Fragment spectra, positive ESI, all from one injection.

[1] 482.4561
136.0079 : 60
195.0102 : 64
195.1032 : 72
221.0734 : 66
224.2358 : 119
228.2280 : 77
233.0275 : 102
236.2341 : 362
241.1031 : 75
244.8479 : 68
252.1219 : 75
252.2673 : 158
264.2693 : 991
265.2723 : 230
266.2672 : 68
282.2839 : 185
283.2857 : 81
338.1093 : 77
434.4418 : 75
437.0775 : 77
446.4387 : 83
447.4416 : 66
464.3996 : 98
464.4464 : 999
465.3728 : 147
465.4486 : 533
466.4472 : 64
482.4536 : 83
Tentatively the lipid Cer 30:1;O2 (C30H59NO3, [M+H]+). Retention time: 8.7 min.
Peaks:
  482.4536: precursor
  464.4464: C30H58NO2+ (loss of H2O)
  446.4387: C30H56NO+ (loss of 2 H2O)
  264.2693: C18H34N+
  252.2673: C17H34N+
  224.2358: C15H30N+

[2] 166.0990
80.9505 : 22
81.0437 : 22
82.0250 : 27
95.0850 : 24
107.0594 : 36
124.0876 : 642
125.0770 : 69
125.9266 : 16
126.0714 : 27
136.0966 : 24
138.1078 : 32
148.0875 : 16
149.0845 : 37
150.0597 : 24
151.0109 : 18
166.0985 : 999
C8H12N3O+; most likely C8H11N3O as [M+H]+. No structure assigned. Class: Organonitrogen compounds. A better scan would help confirm this. Retention time: 8.1 min.
Peaks:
  166.0985: precursor
  124.0876: C6H10N3+ (loss of C2H2O)
  107.0594: C6H7N2+ (loss of C2H5NO)
Ranked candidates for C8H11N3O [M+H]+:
  N-(2,5-dimethylpyrimidin-4-yl)acetamide, CC(=O)Nc1nc(C)ncc1C (in silico) 7%
  N-(2,6-dimethylpyrimidin-4-yl)acetamide, CC(=O)Nc1cc(C)nc(C)n1 (in silico) 6%
  N-(4,6-dimethylpyrimidin-2-yl)acetamide, CC(=O)Nc1nc(C)cc(C)n1 5%
  something else 82%

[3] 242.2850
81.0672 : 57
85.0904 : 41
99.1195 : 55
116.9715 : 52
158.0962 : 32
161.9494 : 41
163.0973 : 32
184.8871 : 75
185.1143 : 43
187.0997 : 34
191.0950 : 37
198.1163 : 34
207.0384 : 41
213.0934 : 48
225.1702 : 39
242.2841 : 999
Best ion formula, uncertain: C16H36N+. A better scan would help confirm this. Retention time: 8.5 min.

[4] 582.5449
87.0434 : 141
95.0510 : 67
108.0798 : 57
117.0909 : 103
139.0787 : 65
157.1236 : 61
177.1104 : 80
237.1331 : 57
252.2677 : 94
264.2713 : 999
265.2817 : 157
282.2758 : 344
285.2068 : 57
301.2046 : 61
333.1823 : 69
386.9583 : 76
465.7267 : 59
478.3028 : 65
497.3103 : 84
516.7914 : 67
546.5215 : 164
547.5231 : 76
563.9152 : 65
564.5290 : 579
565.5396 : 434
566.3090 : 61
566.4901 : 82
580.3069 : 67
Likely the lipid Cer 36:1;O3 (C36H71NO4, [M+H]+). Retention time: 8.7 min.
Peaks:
  564.5290: C36H70NO3+ (loss of H2O)
  546.5215: C36H68NO2+ (loss of 2 H2O)
  285.2068: C16H29O4+
  282.2758: C18H36NO+
  264.2713: C18H34N+
  252.2677: C17H34N+
  157.1236: C9H17O2+
  117.0909: C6H13O2+
  108.0798: C7H10N+
  95.0510: C6H7O+
  87.0434: C4H7O2+

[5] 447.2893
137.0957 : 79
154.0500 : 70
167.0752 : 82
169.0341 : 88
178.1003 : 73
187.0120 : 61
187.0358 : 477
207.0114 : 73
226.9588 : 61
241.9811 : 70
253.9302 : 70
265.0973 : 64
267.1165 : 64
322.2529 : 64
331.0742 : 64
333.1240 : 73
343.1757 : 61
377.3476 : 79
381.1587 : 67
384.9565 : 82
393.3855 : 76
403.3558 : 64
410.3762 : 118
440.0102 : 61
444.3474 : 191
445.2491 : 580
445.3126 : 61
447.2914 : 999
Best ion formula, uncertain: C28H40NaO3+. A better scan would help confirm this. Retention time: 8.1 min.

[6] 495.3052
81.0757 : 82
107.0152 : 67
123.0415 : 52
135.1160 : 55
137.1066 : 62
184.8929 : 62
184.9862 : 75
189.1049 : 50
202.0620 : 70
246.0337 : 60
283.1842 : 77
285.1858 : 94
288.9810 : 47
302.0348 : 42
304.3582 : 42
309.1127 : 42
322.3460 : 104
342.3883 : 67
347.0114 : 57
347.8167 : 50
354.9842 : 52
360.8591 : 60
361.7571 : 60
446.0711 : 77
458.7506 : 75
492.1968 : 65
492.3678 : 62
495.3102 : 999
Best ion formula, uncertain: C29H44NaO5+. Another ion of the same compound would help confirm this. Retention time: 8.2 min.

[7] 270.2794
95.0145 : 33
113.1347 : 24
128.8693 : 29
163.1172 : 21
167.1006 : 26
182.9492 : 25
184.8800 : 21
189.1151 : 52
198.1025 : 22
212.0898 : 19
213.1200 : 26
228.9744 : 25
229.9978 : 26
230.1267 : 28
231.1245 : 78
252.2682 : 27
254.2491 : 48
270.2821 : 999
The ion is C17H36NO+. A better scan would help confirm this. Retention time: 8.1 min.

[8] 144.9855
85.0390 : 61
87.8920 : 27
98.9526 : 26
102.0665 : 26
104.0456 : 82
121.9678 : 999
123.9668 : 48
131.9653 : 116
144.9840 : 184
Reads as inorganic or metal-containing ion. A better scan would help confirm this. Retention time: 8.3 min.

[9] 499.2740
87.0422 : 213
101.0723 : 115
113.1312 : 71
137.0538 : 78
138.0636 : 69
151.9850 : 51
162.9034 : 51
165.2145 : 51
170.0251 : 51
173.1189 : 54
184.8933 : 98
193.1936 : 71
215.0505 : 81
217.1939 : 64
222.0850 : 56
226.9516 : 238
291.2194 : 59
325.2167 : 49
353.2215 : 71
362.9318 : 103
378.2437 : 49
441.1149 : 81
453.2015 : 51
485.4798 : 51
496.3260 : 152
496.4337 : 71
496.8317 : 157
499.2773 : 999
Low-mass fragments fit 113.1312 C8H17+, 101.0723 C4H9N2O+, 87.0422 C4H7O2+. Retention time: 8.7 min.

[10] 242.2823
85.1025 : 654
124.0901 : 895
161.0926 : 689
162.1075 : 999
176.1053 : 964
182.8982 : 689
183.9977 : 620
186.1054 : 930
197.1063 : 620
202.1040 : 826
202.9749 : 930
Best ion formula, uncertain: C16H36N+. A better scan would help confirm this. Retention time: 8.3 min.

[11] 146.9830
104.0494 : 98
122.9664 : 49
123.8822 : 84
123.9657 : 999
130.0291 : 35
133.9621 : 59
Reads as inorganic or metal-containing ion. A better scan would help confirm this. Retention time: 8.4 min.

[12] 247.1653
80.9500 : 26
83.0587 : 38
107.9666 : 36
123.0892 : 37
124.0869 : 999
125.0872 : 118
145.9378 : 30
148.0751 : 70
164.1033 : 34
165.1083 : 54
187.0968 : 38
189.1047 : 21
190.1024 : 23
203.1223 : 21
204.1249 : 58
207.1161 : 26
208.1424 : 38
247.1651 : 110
Best ion formula, uncertain: C12H19N6+. Retention time: 8.5 min.
Peaks:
  247.1651: precursor
  204.1249: C10H14N5+ (loss of C2H5N)
  124.0869: C6H10N3+ (loss of C6H9N3)

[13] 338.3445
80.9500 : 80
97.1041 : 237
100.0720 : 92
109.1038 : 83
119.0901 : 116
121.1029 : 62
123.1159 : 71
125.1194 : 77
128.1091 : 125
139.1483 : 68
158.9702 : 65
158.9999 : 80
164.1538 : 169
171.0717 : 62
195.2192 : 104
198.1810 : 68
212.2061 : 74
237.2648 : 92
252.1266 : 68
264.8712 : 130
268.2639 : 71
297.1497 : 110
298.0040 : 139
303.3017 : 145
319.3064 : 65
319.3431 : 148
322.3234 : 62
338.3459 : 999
Best ion formula, uncertain: C22H44NO+. A better scan would help confirm this. Retention time: 8.2 min.

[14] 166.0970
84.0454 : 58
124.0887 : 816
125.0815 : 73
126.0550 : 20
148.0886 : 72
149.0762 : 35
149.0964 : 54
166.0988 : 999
C8H12N3O+; most likely C8H11N3O as [M+H]+. No structure assigned. Retention time: 8.1 min.

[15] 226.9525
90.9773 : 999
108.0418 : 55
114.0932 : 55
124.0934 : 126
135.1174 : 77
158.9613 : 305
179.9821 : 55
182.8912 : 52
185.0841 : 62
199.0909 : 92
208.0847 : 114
No confident match or formula. Retention time: 8.6 min.

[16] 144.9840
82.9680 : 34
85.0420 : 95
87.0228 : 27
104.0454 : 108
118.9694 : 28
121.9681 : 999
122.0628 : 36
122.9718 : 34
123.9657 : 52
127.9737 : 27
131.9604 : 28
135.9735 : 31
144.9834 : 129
Best ion formula, uncertain: C5H2N2NaS+. A better scan would help confirm this. Some main peaks are unassigned, so the spectrum may be mixed. Retention time: 8.4 min.

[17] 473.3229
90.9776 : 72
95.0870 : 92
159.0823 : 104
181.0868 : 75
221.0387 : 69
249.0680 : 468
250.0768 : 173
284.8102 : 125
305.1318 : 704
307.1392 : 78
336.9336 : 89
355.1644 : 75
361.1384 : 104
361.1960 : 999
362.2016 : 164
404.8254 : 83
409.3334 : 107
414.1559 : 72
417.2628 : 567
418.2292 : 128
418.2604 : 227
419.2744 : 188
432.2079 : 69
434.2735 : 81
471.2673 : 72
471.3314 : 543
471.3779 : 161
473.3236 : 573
Best ion formula, uncertain: C29H45O5+. A better scan would help confirm this. Some main peaks are unassigned, so the spectrum may be mixed. Retention time: 8.2 min.

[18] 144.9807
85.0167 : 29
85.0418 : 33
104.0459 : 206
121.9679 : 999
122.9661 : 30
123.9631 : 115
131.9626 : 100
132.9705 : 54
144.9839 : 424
Reads as inorganic or metal-containing ion. Retention time: 8.4 min.

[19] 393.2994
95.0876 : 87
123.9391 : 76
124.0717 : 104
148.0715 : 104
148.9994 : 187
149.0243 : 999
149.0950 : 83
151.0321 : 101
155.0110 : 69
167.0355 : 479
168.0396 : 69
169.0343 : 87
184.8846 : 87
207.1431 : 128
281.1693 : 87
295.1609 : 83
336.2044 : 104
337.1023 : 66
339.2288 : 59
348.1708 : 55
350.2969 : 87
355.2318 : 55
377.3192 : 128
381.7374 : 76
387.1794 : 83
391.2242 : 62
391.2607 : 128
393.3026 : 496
Best ion formula, uncertain: C24H41O4+. Retention time: 8.2 min.
Peaks:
  393.3026: precursor
  167.0355: C8H7O4+
  149.0950: C10H13O+
  149.0243: C8H5O3+

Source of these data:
Sample origin: Homo sapiens
Instrument: impact
Method: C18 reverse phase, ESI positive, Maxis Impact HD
Time: day 2
Extract: ethanol-water (9:1)
Clinical group: healthy
Material: feces
Study: Malawi Legume Study
MassIVE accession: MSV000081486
